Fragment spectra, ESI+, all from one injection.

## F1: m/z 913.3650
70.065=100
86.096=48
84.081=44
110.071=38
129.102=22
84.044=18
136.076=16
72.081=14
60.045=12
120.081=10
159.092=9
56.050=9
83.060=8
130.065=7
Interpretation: By mass alone: 159.092 C10H11N2+, 136.076 C8H10NO+, 130.065 C9H8N+, 129.102 C6H13N2O+, 120.081 C8H10N+, 110.071 C5H8N3+, 86.096 C5H12N+, 84.081 C5H10N+, 84.044 C4H6NO+, 83.060 C4H7N2+, 72.081 C4H10N+, 70.065 C4H8N+, 60.045 C2H6NO+, 56.050 C3H6N+. RT = 4.8 min

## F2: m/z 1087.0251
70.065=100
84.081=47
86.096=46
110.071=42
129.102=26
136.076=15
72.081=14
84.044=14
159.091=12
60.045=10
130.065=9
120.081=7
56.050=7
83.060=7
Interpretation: By mass alone: 159.091 C10H11N2+, 136.076 C8H10NO+, 130.065 C9H8N+, 129.102 C6H13N2O+, 120.081 C8H10N+, 110.071 C5H8N3+, 86.096 C5H12N+, 84.081 C5H10N+, 84.044 C4H6NO+, 83.060 C4H7N2+, 72.081 C4H10N+, 70.065 C4H8N+, 60.045 C2H6NO+, 56.050 C3H6N+. RT = 4.8 min

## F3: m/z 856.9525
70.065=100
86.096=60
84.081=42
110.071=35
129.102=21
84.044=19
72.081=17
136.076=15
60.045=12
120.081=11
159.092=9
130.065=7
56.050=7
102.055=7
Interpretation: By mass alone: 159.092 C10H11N2+, 136.076 C8H10NO+, 130.065 C9H8N+, 129.102 C6H13N2O+, 120.081 C8H10N+, 110.071 C5H8N3+, 102.055 C4H8NO2+, 86.096 C5H12N+, 84.081 C5H10N+, 84.044 C4H6NO+, 72.081 C4H10N+, 70.065 C4H8N+, 60.045 C2H6NO+, 56.050 C3H6N+. RT = 4.9 min

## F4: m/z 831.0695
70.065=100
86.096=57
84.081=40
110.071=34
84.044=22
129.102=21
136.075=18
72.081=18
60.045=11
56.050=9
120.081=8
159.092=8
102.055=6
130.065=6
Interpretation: By mass alone: 159.092 C10H11N2+, 136.075 C8H10NO+, 130.065 C9H8N+, 129.102 C6H13N2O+, 120.081 C8H10N+, 110.071 C5H8N3+, 102.055 C4H8NO2+, 86.096 C5H12N+, 84.081 C5H10N+, 84.044 C4H6NO+, 72.081 C4H10N+, 70.065 C4H8N+, 60.045 C2H6NO+, 56.050 C3H6N+. RT = 4.9 min

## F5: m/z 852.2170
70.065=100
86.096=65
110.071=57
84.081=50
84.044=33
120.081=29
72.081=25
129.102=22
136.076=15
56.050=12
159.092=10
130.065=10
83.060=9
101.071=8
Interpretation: By mass alone: 159.092 C10H11N2+, 136.076 C8H10NO+, 130.065 C9H8N+, 129.102 C6H13N2O+, 120.081 C8H10N+, 110.071 C5H8N3+, 101.071 C4H9N2O+, 86.096 C5H12N+, 84.081 C5H10N+, 84.044 C4H6NO+, 83.060 C4H7N2+, 72.081 C4H10N+, 70.065 C4H8N+, 56.050 C3H6N+. RT = 5.0 min

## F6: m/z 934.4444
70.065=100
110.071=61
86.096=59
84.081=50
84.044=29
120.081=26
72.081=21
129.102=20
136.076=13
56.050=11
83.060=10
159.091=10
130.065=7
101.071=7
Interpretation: By mass alone: 159.091 C10H11N2+, 136.076 C8H10NO+, 130.065 C9H8N+, 129.102 C6H13N2O+, 120.081 C8H10N+, 110.071 C5H8N3+, 101.071 C4H9N2O+, 86.096 C5H12N+, 84.081 C5H10N+, 84.044 C4H6NO+, 83.060 C4H7N2+, 72.081 C4H10N+, 70.065 C4H8N+, 56.050 C3H6N+. RT = 5.0 min

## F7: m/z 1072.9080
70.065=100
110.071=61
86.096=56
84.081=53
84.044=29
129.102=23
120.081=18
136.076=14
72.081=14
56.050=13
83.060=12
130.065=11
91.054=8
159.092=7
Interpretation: By mass alone: 159.092 C10H11N2+, 136.076 C8H10NO+, 130.065 C9H8N+, 129.102 C6H13N2O+, 120.081 C8H10N+, 110.071 C5H8N3+, 91.054 C7H7+, 86.096 C5H12N+, 84.081 C5H10N+, 84.044 C4H6NO+, 83.060 C4H7N2+, 72.081 C4H10N+, 70.065 C4H8N+, 56.050 C3H6N+. RT = 5.0 min

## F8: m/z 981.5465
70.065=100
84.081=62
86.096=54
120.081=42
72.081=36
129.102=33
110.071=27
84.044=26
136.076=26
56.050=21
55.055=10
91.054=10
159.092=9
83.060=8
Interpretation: By mass alone: 159.092 C10H11N2+, 136.076 C8H10NO+, 129.102 C6H13N2O+, 120.081 C8H10N+, 110.071 C5H8N3+, 91.054 C7H7+, 86.096 C5H12N+, 84.081 C5H10N+, 84.044 C4H6NO+, 83.060 C4H7N2+, 72.081 C4H10N+, 70.065 C4H8N+, 56.050 C3H6N+, 55.055 C4H7+. RT = 5.0 min

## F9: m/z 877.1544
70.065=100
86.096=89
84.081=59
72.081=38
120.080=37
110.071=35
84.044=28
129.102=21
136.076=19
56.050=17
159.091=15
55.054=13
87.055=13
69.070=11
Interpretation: By mass alone: 159.091 C10H11N2+, 136.076 C8H10NO+, 129.102 C6H13N2O+, 120.080 C8H10N+, 110.071 C5H8N3+, 87.055 C3H7N2O+, 86.096 C5H12N+, 84.081 C5H10N+, 84.044 C4H6NO+, 72.081 C4H10N+, 70.065 C4H8N+, 69.070 C5H9+, 56.050 C3H6N+, 55.054 C4H7+. RT = 5.1 min

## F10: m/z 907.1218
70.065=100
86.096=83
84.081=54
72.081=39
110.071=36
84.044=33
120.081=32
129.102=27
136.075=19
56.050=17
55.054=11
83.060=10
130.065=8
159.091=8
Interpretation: By mass alone: 159.091 C10H11N2+, 136.075 C8H10NO+, 130.065 C9H8N+, 129.102 C6H13N2O+, 120.081 C8H10N+, 110.071 C5H8N3+, 86.096 C5H12N+, 84.081 C5H10N+, 84.044 C4H6NO+, 83.060 C4H7N2+, 72.081 C4H10N+, 70.065 C4H8N+, 56.050 C3H6N+, 55.054 C4H7+. RT = 5.1 min

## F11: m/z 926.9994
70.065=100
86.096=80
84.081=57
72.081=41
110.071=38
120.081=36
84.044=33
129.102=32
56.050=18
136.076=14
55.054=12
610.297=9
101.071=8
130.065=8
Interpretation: By mass alone: 136.076 C8H10NO+, 130.065 C9H8N+, 129.102 C6H13N2O+, 120.081 C8H10N+, 110.071 C5H8N3+, 101.071 C4H9N2O+, 86.096 C5H12N+, 84.081 C5H10N+, 84.044 C4H6NO+, 72.081 C4H10N+, 70.065 C4H8N+, 56.050 C3H6N+, 55.054 C4H7+. RT = 5.1 min

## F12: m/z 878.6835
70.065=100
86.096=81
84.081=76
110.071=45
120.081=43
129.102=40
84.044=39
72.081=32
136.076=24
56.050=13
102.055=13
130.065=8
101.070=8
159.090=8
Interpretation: By mass alone: 136.076 C8H10NO+, 130.065 C9H8N+, 129.102 C6H13N2O+, 120.081 C8H10N+, 110.071 C5H8N3+, 102.055 C4H8NO2+, 86.096 C5H12N+, 84.081 C5H10N+, 84.044 C4H6NO+, 72.081 C4H10N+, 70.065 C4H8N+, 56.050 C3H6N+. RT = 5.1 min

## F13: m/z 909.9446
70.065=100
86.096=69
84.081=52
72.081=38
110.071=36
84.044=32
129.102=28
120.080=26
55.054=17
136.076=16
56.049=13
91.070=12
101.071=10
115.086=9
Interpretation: By mass alone: 136.076 C8H10NO+, 129.102 C6H13N2O+, 120.080 C8H10N+, 115.086 C5H11N2O+, 110.071 C5H8N3+, 101.071 C4H9N2O+, 86.096 C5H12N+, 84.081 C5H10N+, 84.044 C4H6NO+, 72.081 C4H10N+, 70.065 C4H8N+, 56.049 C3H6N+, 55.054 C4H7+. RT = 5.2 min

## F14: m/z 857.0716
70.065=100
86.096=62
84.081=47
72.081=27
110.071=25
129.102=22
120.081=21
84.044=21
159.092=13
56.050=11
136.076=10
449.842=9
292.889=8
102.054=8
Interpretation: By mass alone: 159.092 C10H11N2+, 136.076 C8H10NO+, 129.102 C6H13N2O+, 120.081 C8H10N+, 110.071 C5H8N3+, 86.096 C5H12N+, 84.081 C5H10N+, 84.044 C4H6NO+, 72.081 C4H10N+, 70.065 C4H8N+, 56.050 C3H6N+. RT = 5.4 min

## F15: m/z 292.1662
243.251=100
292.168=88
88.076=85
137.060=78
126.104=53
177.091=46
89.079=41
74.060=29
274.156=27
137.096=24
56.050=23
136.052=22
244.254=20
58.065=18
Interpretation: Neutral losses: H2O to 274.156. By mass alone: 137.096 C9H13O+, 88.076 C4H10NO+, 74.060 C3H8NO+, 58.065 C3H8N+, 56.050 C3H6N+. RT = 6.0 min

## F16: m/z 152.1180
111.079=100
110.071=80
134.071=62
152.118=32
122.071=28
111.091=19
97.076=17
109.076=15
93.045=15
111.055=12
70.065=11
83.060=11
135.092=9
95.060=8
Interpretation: Likely formula C8H13N3 ([M+H]+, ion C8H14N3+). Confidence 0.82. RT = 9.5 min.
Peaks: 70.065 C4H8N+ loss of C4H6N2; 83.060 C4H7N2+ loss of C4H7N; 93.045 C5H5N2+ loss of C3H9N; 95.060 C5H7N2+ loss of C3H7N; 97.076 C5H9N2+ loss of C3H5N; 109.076 C6H9N2+ loss of C2H5N; 110.071 C5H8N3+ loss of C3H6; 111.091 C6H11N2+ loss of C2H3N; 122.071 C6H8N3+ loss of C2H6; 135.092 C8H11N2+ loss of NH3; 152.118 C8H14N3+ (precursor)

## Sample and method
Sample origin: Mus musculus
Acquired on: Q Exactive
Preparation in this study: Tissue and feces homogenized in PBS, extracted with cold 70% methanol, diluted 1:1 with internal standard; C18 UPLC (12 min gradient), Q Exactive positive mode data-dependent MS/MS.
Genotype: wild type
Material: cecum
Extract: 70% methanol
Project: BAAT knockout mouse metabolome
Accession: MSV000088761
